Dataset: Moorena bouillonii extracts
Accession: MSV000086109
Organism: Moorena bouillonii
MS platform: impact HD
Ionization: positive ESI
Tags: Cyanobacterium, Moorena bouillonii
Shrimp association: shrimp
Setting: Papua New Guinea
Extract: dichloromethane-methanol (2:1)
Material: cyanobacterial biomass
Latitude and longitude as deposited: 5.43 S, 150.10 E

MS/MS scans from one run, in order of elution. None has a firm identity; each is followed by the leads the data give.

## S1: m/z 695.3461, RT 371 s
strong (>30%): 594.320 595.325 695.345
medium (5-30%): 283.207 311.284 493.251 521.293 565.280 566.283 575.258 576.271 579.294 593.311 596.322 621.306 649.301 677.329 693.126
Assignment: Likely formula C40H46N4O7 ([M+H]+, ion C40H47N4O7+). A better scan would help confirm this.
Assigned peaks: 695.345 C40H47N4O7+ (precursor); 649.301 C38H41N4O6+ (C2H6O lost); 621.306 C37H41N4O5+ (C3H6O2 lost); 593.311 C36H41N4O4+ (C4H6O3 lost); 576.271 C32H38N3O7+ (C8H9N lost); 565.280 C34H37N4O4+ (C6H10O3 lost); 493.251 C37H33O+

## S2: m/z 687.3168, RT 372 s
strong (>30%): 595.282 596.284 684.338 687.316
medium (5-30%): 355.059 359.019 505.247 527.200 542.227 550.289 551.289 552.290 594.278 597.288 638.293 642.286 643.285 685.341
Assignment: Tentative composition C39H44N4NaO6+. This ion alone may not settle the call.
Assigned peaks: 687.316 C39H44N4NaO6+ (precursor); 596.284 C34H41N2NaO6+•

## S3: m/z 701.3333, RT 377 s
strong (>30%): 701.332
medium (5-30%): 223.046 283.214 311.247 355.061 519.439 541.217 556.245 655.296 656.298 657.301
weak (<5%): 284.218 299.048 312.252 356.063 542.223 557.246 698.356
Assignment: Tentative formulas, best first: C37H48F3N4O4S+ (score 0.38, explains 80%). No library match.

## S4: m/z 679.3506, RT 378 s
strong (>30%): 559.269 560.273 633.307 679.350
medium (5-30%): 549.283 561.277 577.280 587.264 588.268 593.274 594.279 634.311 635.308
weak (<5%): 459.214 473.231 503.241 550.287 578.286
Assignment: Tentative composition C40H47N4O6+.
Assigned peaks: 679.350 C40H47N4O6+ (precursor); 633.307 C38H41N4O5+ (C2H6O lost); 593.274 C35H37N4O5+ (C5H10O lost); 587.264 C38H37NO5+•; 577.280 C35H37N4O4+ (C5H10O2 lost); 559.269 C35H35N4O3+ (C5H12O3 lost); 549.283 C31H39N3O6+•

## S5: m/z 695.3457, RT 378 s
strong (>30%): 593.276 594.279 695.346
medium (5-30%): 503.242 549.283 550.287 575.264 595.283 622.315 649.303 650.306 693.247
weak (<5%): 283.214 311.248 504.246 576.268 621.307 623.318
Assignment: Likely formula C40H46N4O7 ([M+H]+, ion C40H47N4O7+). A better scan would help confirm this.
Assigned peaks: 695.346 C40H47N4O7+ (precursor); 649.303 C38H41N4O6+ (C2H6O lost); 593.276 C35H37N4O5+ (C5H10O2 lost); 575.264 C35H35N4O4+ (C5H12O3 lost)

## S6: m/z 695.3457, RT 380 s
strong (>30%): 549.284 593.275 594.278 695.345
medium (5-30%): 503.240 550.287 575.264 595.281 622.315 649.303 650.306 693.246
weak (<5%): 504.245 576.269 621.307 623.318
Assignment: Likely formula C40H46N4O7 ([M+H]+, ion C40H47N4O7+). A better scan would help confirm this.
Assigned peaks: 695.345 C40H47N4O7+ (precursor); 649.303 C38H41N4O6+ (C2H6O lost); 622.315 C39H44NO6+ (CH3N3O lost); 621.307 C37H41N4O5+ (C3H6O2 lost); 593.275 C35H37N4O5+ (C5H10O2 lost); 575.264 C35H35N4O4+ (C5H12O3 lost); 503.240 C29H33N3O5+•

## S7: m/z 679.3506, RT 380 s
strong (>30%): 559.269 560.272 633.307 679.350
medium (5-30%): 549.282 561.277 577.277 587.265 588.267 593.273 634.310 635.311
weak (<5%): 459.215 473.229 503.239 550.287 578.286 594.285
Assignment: Tentative composition C40H47N4O6+.
Assigned peaks: 679.350 C40H47N4O6+ (precursor); 633.307 C38H41N4O5+ (C2H6O lost); 587.265 C38H37NO5+•; 559.269 C35H35N4O3+ (C5H12O3 lost)

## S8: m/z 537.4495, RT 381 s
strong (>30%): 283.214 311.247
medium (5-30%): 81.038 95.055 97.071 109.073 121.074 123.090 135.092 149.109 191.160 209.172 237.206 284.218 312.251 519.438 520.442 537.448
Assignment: Mass differences fit H2O to 519.438. Fragments with one fitting formula: 135.092 C8H11N2+. No formula scored well. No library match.

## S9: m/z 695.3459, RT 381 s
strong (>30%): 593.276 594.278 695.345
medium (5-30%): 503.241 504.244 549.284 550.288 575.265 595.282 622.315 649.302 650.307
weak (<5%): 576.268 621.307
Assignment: Likely formula C40H46N4O7 ([M+H]+, ion C40H47N4O7+). A better scan would help confirm this.
Assigned peaks: 695.345 C40H47N4O7+ (precursor); 649.302 C38H41N4O6+ (C2H6O lost); 621.307 C37H41N4O5+ (C3H6O2 lost); 593.276 C35H37N4O5+ (C5H10O2 lost); 575.265 C35H35N4O4+ (C5H12O3 lost)

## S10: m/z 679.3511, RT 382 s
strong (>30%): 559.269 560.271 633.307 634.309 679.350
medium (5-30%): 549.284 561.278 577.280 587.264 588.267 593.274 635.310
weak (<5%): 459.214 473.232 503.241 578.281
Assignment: Tentative composition C40H47N4O6+.
Assigned peaks: 679.350 C40H47N4O6+ (precursor); 633.307 C38H41N4O5+ (C2H6O lost); 593.274 C35H37N4O5+ (C5H10O lost); 578.281 C39H36N3O2+ (CH11NO4 lost); 577.280 C35H37N4O4+ (C5H10O2 lost); 559.269 C35H35N4O3+ (C5H12O3 lost)

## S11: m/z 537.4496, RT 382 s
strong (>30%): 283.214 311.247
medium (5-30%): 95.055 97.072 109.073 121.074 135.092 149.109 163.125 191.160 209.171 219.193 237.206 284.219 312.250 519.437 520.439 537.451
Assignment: Mass differences fit H2O to 519.437. Fragments with one fitting formula: 135.092 C8H11N2+. No formula scored well. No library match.

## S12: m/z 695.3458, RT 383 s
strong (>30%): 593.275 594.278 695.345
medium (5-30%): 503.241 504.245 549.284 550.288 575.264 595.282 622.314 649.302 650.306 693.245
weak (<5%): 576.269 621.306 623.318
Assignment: Likely formula C40H46N4O7 ([M+H]+, ion C40H47N4O7+). A better scan would help confirm this.
Assigned peaks: 695.345 C40H47N4O7+ (precursor); 649.302 C38H41N4O6+ (C2H6O lost); 593.275 C35H37N4O5+ (C5H10O2 lost); 576.269 C32H38N3O7+ (C8H9N lost); 575.264 C35H35N4O4+ (C5H12O3 lost); 503.241 C29H33N3O5+•

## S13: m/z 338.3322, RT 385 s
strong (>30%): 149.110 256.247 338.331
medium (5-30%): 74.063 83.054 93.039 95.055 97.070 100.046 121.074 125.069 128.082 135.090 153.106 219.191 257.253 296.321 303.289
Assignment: Mass differences fit C2H2O to 296.321. Fragments with one fitting formula: 128.082 C5H10N3O+. No formula scored well. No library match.

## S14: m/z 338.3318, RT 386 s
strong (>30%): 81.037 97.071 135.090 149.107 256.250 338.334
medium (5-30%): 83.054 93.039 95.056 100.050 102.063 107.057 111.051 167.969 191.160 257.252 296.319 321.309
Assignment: Fragments with one fitting formula: 100.050 C3H6N3O+. No formula scored well. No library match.

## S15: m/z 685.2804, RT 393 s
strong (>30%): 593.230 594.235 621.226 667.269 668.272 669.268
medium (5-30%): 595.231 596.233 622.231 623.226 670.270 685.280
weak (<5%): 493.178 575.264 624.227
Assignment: Mass differences fit H2O to 667.269. Tentative formulas, best first: C35H42FN2O11+ (score 0.50, explains 82%). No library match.

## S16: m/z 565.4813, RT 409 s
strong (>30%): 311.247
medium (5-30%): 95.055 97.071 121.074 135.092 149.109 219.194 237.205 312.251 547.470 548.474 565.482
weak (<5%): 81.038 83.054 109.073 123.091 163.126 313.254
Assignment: Mass differences fit H2O to 547.470. Fragments with one fitting formula: 135.092 C8H11N2+. No formula scored well. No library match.

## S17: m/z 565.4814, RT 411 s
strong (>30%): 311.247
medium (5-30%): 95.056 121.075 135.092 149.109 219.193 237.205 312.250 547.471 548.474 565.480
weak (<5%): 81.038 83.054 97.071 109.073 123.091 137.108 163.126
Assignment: Mass differences fit H2O to 547.471. Fragments with one fitting formula: 135.092 C8H11N2+. No formula scored well. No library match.

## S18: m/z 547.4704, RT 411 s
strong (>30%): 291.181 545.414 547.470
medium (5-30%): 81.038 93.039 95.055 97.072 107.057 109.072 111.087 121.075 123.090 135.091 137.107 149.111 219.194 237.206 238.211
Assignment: Fragments with one fitting formula: 137.107 C8H13N2+. No formula scored well. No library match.

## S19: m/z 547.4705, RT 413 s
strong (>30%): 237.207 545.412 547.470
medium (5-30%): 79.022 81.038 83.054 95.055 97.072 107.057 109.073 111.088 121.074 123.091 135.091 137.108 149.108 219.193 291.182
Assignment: Fragments with one fitting formula: 137.108 C8H13N2+, 135.091 C8H11N2+. No formula scored well. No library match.

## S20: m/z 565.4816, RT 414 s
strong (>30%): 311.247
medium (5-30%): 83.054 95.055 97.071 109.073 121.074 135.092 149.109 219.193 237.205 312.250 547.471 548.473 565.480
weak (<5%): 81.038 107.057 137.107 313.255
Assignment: Mass differences fit H2O to 547.471. Fragments with one fitting formula: 135.092 C8H11N2+. No formula scored well. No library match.

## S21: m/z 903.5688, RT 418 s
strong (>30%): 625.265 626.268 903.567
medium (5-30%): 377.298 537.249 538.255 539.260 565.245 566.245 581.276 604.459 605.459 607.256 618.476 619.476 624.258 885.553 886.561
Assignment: Tentative composition C55H75N4O7+. This spectrum alone may not be enough to confirm it.
Assigned peaks: 903.567 C55H75N4O7+ (precursor); 886.561 C55H74N4O6+•; 885.553 C55H73N4O6+ (H2O lost); 625.265 C35H37N4O7+; 624.258 C35H36N4O7+•; 619.476 C44H61NO+•; 618.476 C43H60N3+; 607.256 C35H35N4O6+; 604.459 C36H62NO6+; 581.276 C34H37N4O5+; 565.245 C33H33N4O5+; 538.255 C29H36N3O7+; 537.249 C32H33N4O4+

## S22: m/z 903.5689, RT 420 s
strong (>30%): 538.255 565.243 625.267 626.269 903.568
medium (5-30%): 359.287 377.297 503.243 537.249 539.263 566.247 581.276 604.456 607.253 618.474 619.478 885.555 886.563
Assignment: Tentative composition C55H75N4O7+. This spectrum alone may not be enough to confirm it.
Assigned peaks: 903.568 C55H75N4O7+ (precursor); 886.563 C55H74N4O6+•; 885.555 C55H73N4O6+ (H2O lost); 625.267 C35H37N4O7+; 618.474 C37H64NO6+; 604.456 C36H62NO6+; 581.276 C34H37N4O5+; 565.243 C33H33N4O5+; 538.255 C29H36N3O7+; 537.249 C32H33N4O4+

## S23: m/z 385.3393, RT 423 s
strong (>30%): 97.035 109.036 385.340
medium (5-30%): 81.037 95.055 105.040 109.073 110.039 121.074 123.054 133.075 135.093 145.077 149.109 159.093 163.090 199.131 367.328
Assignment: Mass differences fit H2O to 367.328. No formula scored well. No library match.

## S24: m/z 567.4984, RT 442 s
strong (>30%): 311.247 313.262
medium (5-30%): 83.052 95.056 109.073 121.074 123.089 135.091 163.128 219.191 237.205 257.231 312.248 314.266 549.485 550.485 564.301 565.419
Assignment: Fragments with one fitting formula: 135.091 C8H11N2+. No formula scored well. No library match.

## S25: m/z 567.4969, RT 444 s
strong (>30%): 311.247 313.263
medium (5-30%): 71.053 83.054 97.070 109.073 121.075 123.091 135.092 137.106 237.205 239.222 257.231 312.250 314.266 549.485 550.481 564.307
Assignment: Mass differences fit H2O to 549.485. Fragments with one fitting formula: 135.092 C8H11N2+. No formula scored well. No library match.
